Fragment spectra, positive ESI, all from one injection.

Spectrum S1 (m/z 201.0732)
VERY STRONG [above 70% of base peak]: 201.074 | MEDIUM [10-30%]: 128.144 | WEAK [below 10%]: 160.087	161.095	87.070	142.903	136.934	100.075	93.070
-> Best ion formula, uncertain: C7H14NaO5+. Another ion of the same compound would help confirm this. Observed at 363 s.

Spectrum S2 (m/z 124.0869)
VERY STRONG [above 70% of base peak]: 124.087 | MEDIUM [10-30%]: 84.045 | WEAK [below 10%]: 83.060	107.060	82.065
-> Composition C6H10N3+; not identified further. Observed at 369 s.

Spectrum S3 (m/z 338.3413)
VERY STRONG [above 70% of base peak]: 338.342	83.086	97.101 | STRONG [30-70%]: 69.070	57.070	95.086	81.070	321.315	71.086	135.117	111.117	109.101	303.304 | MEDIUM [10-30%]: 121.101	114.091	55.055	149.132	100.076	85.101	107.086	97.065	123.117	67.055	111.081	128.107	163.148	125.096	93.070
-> Likely formula C22H43NO ([M+H]+, ion C22H44NO+). Class: Fatty Acyls. Observed at 366 s.
Assigned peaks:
55.055 C4H7+
57.070 C4H9+
67.055 C5H7+
69.070 C5H9+
71.086 C5H11+
81.070 C6H9+
83.086 C6H11+
85.101 C6H13+
93.070 C7H9+
95.086 C7H11+
97.065 C6H9O+
97.101 C7H13+
100.076 C5H10NO+
107.086 C8H11+
109.101 C8H13+
111.081 C7H11O+
111.117 C8H15+
114.091 C6H12NO+
121.101 C9H13+
123.117 C9H15+
125.096 C8H13O+
128.107 C7H14NO+
135.117 C10H15+
149.132 C11H17+
163.148 C12H19+
303.304 C22H39+ loss of H2O + NH3
321.315 C22H41O+ loss of NH3
338.342 C22H44NO+ (precursor)

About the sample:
Source given for the study: environmental samples
MS platform: Q Exactive
Preparation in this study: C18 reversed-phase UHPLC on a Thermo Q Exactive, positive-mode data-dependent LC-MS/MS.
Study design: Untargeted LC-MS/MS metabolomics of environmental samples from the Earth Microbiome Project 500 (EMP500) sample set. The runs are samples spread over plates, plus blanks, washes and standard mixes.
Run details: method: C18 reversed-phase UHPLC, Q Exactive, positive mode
Title: EMP 500 Metabolomics
Repository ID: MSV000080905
